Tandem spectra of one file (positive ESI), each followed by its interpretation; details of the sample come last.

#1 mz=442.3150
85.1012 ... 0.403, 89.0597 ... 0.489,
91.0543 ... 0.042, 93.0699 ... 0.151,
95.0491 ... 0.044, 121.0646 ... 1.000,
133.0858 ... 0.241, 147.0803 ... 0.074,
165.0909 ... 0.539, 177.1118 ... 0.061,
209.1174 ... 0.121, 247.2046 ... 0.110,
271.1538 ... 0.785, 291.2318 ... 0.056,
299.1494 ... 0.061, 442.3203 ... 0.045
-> Ion C24H44NO6+, likely [M+NH4]+ of C24H40O6; structure open. (p = 0.77). Retention 7.0 min.
Peak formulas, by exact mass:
  442.3203: precursor
  299.1494: C15H23O6+
  291.2318: C19H31O2+
  271.1538: C14H23O5+
  247.2046: C17H27O+
  209.1174: C12H17O3+
  165.0909: C10H13O2+
  147.0803: C10H11O+
  121.0646: C8H9O+
  95.0491: C6H7O+
  93.0699: C7H9+
  91.0543: C7H7+
  85.1012: C6H13+

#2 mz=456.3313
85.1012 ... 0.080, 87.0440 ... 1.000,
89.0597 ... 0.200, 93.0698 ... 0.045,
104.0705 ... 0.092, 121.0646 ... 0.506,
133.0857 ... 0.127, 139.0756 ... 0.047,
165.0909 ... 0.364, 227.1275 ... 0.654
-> Tentative formulas, best first: C25H46NO6+ (98% of fragment height). If C25H46NO6+: peaks explained: 227.1275 C12H19O4+, 165.0909 C10H13O2+, 139.0756 C8H11O2+, 121.0646 C8H9O+, 93.0698 C7H9+, 87.0440 C4H7O2+, 85.1012 C6H13+. Retention 7.0 min.

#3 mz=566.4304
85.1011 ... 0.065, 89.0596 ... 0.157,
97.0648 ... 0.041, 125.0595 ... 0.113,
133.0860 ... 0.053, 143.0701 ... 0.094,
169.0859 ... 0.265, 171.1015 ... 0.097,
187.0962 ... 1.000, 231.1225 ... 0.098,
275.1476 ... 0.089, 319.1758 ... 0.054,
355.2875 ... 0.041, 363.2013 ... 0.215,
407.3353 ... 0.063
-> Low-mass fragments fit 171.1015 C9H15O3+, 143.0701 C7H11O3+, 133.0860 C6H13O3+, 125.0595 C7H9O2+, 89.0596 C4H9O2+, 85.1011 C6H13+. Often a marker: 89.0596 (polyethylene glycol unit); isomers are possible. Retention 7.0 min.

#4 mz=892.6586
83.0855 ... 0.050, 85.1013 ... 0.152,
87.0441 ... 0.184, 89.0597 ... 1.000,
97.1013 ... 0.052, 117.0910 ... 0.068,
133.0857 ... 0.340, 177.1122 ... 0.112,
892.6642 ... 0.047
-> Tentatively CCCCCCCCCCCCCCOCCOCCOCCOCCOCCOCCOCCOCCOCCOCCOCCOCCOCCOCCOCCO or a related isomer (C44H90O16, [M+NH4]+). (p = 0.52). Retention 7.1 min.
Candidates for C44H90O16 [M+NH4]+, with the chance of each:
  33% CCCCCCCCCCCCCCOCCOCCOCCOCCOCCOCCOCCOCCOCCOCCOCCOCCOCCOCCOCCO
  67% something else
Peak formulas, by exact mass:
  892.6642: precursor
  177.1122: C8H17O4+
  133.0857: C6H13O3+
  117.0910: C6H13O2+
  97.1013: C7H13+
  89.0597: C4H9O2+
  87.0441: C4H7O2+
  85.1013: C6H13+
  83.0855: C6H11+

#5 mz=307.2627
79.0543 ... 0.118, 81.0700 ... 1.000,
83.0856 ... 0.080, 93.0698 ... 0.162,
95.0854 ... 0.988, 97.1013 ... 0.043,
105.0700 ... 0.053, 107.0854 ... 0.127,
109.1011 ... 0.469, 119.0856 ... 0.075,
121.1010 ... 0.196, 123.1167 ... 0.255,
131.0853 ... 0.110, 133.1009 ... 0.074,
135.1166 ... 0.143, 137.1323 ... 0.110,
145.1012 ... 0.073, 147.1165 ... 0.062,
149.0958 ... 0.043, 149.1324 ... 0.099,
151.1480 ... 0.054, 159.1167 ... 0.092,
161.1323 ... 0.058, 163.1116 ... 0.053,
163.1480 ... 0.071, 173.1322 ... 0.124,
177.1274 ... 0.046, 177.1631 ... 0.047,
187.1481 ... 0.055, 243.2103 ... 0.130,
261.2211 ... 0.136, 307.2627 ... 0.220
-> Ion C20H35O2+, likely [M+H]+ of C20H34O2; structure open. Likely class: Fatty Acyls. (p = 0.97). Retention 7.0 min.
Peak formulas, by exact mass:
  307.2627: precursor
  261.2211: C18H29O+ (C2H6O lost)
  243.2103: C18H27+ (C2H8O2 lost)
  177.1631: C13H21+
  177.1274: C12H17O+
  163.1480: C12H19+
  163.1116: C11H15O+
  161.1323: C12H17+
  159.1167: C12H15+
  151.1480: C11H19+
  149.1324: C11H17+
  149.0958: C10H13O+
  147.1165: C11H15+
  145.1012: C11H13+
  137.1323: C10H17+
  135.1166: C10H15+
  133.1009: C10H13+
  131.0853: C10H11+
  123.1167: C9H15+
  119.0856: C9H11+
  109.1011: C8H13+
  107.0854: C8H11+
  105.0700: C8H9+
  97.1013: C7H13+
  95.0854: C7H11+
  93.0698: C7H9+
  83.0856: C6H11+
  81.0700: C6H9+
  79.0543: C6H7+

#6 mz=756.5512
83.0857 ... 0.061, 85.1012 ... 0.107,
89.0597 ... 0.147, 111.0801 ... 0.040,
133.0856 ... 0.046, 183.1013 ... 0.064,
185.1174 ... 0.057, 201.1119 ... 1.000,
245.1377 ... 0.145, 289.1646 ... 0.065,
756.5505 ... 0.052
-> Tentative formulas, best first: C42H79NO8P+ (97% of fragment height). The first would be C42H78NO8P as [M+H]+. If C42H79NO8P+: assigned ions: 245.1377 C12H21O5+, 201.1119 C10H17O4+, 185.1174 C10H17O3+, 183.1013 C10H15O3+, 111.0801 C7H11O+, 85.1012 C6H13+, 83.0857 C6H11+. Retention 7.1 min.

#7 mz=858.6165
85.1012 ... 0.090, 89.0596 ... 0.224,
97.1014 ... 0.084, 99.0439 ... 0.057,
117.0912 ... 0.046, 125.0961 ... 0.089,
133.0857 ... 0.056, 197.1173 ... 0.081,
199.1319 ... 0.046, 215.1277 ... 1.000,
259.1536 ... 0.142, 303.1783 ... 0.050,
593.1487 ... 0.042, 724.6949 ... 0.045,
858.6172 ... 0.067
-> Low-mass fragments fit 133.0857 C6H13O3+, 99.0439 C5H7O2+, 97.1014 C7H13+, 89.0596 C4H9O2+, 85.1012 C6H13+. Often a marker: 89.0596 (polyethylene glycol unit); isomers are possible. Retention 7.2 min.

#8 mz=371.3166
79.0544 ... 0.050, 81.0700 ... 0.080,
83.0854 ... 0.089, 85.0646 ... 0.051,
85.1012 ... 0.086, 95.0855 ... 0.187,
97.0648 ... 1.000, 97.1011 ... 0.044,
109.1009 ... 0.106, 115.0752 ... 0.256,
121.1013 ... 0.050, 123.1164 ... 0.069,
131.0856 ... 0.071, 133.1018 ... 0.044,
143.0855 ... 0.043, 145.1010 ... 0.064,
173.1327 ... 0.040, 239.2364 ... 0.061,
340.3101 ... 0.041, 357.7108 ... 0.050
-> Ion formula probably C22H43O4+. This ion alone may not settle the call. (p = 0.84). Retention 7.1 min.
Peak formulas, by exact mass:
  239.2364: C16H31O+
  173.1327: C13H17+
  145.1010: C11H13+
  143.0855: C11H11+
  133.1018: C10H13+
  131.0856: C10H11+
  123.1164: C9H15+
  115.0752: C6H11O2+
  109.1009: C8H13+
  97.1011: C7H13+
  97.0648: C6H9O+
  95.0855: C7H11+
  85.1012: C6H13+
  85.0646: C5H9O+
  83.0854: C6H11+
  81.0700: C6H9+
  79.0544: C6H7+

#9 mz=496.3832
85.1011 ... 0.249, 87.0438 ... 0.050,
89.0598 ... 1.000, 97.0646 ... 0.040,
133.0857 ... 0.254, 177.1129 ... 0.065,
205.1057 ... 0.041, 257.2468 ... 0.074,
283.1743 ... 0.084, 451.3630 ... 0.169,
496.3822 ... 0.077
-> Ion C25H54NO8+, likely [M+NH4]+ of C25H50O8; structure open. Likely class: Carboxylic acids and derivatives. (p = 0.74). Retention 7.1 min.
Candidates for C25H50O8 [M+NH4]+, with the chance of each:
  16% CCCCCCCCCCCCOCCOCCOCCOCCOCCOCCOC=O (in silico)
  84% something else
Peak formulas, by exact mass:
  496.3822: precursor
  451.3630: C24H51O7+ (CH3NO lost)
  283.1743: C12H27O7+
  257.2468: C16H33O2+
  177.1129: C8H17O4+
  133.0857: C6H13O3+
  97.0646: C6H9O+
  89.0598: C4H9O2+
  87.0438: C4H7O2+
  85.1011: C6H13+

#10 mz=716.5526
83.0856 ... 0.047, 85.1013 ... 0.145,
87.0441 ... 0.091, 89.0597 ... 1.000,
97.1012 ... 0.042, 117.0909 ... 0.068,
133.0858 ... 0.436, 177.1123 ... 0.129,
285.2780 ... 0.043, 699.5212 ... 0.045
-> Tentatively CCCCCCCCCCCCCCOCCOCCOCCOCCOCCOCCOCCOCCOCCOCCOCCO or a related isomer (C36H74O12, [M+NH4]+). Likely class: Organooxygen compounds. (p = 0.69). Retention 7.2 min.
Candidates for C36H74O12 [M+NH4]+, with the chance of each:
  69% CCCCCCCCCCCCCCOCCOCCOCCOCCOCCOCCOCCOCCOCCOCCOCCO
  31% something else
Peak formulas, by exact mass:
  285.2780: C18H37O2+
  177.1123: C8H17O4+
  133.0858: C6H13O3+
  117.0909: C6H13O2+
  97.1012: C7H13+
  89.0597: C4H9O2+
  87.0441: C4H7O2+
  85.1013: C6H13+
  83.0856: C6H11+

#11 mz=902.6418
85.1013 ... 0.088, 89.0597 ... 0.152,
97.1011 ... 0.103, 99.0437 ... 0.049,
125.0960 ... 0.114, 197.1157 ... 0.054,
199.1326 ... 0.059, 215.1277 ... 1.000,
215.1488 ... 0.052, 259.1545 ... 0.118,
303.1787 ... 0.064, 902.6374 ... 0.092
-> Low-mass fragments fit 97.1011 C7H13+, 89.0597 C4H9O2+, 85.1013 C6H13+. Often a marker: 89.0597 (polyethylene glycol unit); isomers are possible. Retention 7.1 min.

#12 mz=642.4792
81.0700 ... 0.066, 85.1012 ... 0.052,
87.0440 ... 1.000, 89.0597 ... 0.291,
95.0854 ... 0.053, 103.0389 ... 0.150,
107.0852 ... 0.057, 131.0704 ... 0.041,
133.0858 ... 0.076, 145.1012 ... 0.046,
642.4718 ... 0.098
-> Ion C32H68NO11+, likely [M+NH4]+ of C32H64O11; structure open. A better scan would help confirm this. (p = 0.80). Retention 7.1 min.
Candidates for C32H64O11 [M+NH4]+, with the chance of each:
  9% CCCCCCCCCCOCCOCCOCCOCCOCCOCCOCCOCCOCC(=O)OC(C)(C)C
  3% CCCCCCCCCCCCOCCOCCOCCOCCOCCOCCOCCOCCOCCC(=O)OC
  88% something else
Peak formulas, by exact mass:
  642.4718: precursor
  145.1012: C11H13+
  133.0858: C6H13O3+
  131.0704: C6H11O3+
  107.0852: C8H11+
  103.0389: C4H7O3+
  95.0854: C7H11+
  89.0597: C4H9O2+
  87.0440: C4H7O2+
  85.1012: C6H13+
  81.0700: C6H9+

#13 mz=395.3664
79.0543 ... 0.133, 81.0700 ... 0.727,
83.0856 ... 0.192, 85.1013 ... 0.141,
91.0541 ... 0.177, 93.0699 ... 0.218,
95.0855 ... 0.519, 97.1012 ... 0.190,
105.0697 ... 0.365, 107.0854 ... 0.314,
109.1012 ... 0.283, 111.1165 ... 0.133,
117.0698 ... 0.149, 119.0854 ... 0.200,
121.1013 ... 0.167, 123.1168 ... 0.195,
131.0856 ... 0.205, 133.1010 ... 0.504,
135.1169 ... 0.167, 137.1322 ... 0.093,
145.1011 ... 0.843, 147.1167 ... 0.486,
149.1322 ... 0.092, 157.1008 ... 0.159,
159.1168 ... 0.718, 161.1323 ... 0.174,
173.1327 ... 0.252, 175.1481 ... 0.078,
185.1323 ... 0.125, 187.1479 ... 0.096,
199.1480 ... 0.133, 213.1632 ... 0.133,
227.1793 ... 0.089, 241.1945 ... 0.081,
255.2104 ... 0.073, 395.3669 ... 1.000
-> Ion C29H47+, likely [M+H-2H2O]+ of C29H50O2; structure open. Likely class: Steroids and steroid derivatives. (p = 0.85). Retention 7.1 min.
Peak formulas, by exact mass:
  395.3669: precursor
  255.2104: C19H27+
  241.1945: C18H25+
  227.1793: C17H23+
  213.1632: C16H21+
  199.1480: C15H19+
  187.1479: C14H19+
  185.1323: C14H17+
  175.1481: C13H19+
  173.1327: C13H17+
  161.1323: C12H17+
  159.1168: C12H15+
  157.1008: C12H13+
  149.1322: C11H17+
  147.1167: C11H15+
  145.1011: C11H13+
  137.1322: C10H17+
  135.1169: C10H15+
  133.1010: C10H13+
  131.0856: C10H11+
  123.1168: C9H15+
  119.0854: C9H11+
  117.0698: C9H9+
  111.1165: C8H15+
  109.1012: C8H13+
  107.0854: C8H11+
  105.0697: C8H9+
  97.1012: C7H13+
  95.0855: C7H11+
  93.0699: C7H9+
  91.0541: C7H7+
  85.1013: C6H13+
  83.0856: C6H11+
  81.0700: C6H9+
  79.0543: C6H7+

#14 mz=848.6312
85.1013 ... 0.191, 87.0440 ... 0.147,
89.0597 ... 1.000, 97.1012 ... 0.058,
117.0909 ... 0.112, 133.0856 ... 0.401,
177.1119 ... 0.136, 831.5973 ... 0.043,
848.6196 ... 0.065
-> Ion C42H90NO15+, likely [M+NH4]+ of C42H86O15; structure open. Likely class: Organooxygen compounds. (p = 0.79). Retention 7.1 min.
Candidates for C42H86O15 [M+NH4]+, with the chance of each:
  47% CCCCCCCCCCCCCCOCCOCCOCCOCCOCCOCCOCCOCCOCCOCCOCCOCCOCCOCCO
  53% something else
Peak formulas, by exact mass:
  848.6196: precursor
  177.1119: C8H17O4+
  133.0856: C6H13O3+
  117.0909: C6H13O2+
  97.1012: C7H13+
  89.0597: C4H9O2+
  87.0440: C4H7O2+
  85.1013: C6H13+

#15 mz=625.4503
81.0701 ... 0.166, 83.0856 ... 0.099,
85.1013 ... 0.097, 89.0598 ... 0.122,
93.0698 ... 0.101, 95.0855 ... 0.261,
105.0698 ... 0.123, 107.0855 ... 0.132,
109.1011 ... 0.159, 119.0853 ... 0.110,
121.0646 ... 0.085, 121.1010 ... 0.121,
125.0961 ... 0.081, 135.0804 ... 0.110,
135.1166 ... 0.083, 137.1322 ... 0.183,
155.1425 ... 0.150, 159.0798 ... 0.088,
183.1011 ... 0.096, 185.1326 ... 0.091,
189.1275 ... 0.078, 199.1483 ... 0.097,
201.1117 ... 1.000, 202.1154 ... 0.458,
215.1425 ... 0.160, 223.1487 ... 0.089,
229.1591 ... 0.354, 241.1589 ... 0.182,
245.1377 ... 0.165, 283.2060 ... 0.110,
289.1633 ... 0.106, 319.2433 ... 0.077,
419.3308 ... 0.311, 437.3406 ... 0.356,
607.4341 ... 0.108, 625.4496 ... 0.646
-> Ion formula probably C32H65O11+. This ion alone may not settle the call. (p = 0.59). Retention 7.1 min.
Peak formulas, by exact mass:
  625.4496: precursor
  289.1633: C14H25O6+
  283.2060: C20H27O+
  245.1377: C12H21O5+
  241.1589: C17H21O+
  229.1591: C16H21O+
  223.1487: C17H19+
  215.1425: C15H19O+
  201.1117: C10H17O4+
  199.1483: C15H19+
  189.1275: C13H17O+
  185.1326: C14H17+
  183.1011: C10H15O3+
  159.0798: C11H11O+
  155.1425: C10H19O+
  137.1322: C10H17+
  135.1166: C10H15+
  121.0646: C8H9O+
  119.0853: C9H11+
  109.1011: C8H13+
  107.0855: C8H11+
  105.0698: C8H9+
  95.0855: C7H11+
  93.0698: C7H9+
  89.0598: C4H9O2+
  85.1013: C6H13+
  83.0856: C6H11+
  81.0701: C6H9+

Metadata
Organism listed for the study: Homo sapiens
MS platform: Q Exactive
Preparation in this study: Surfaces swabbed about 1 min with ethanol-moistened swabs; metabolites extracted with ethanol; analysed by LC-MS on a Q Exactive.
Material: surface swab
Extract: ethanol
Setting: house
Study: Homechem LCMS data
Keywords: human habitat, house, surfaces, kitchen, bathroom, living room
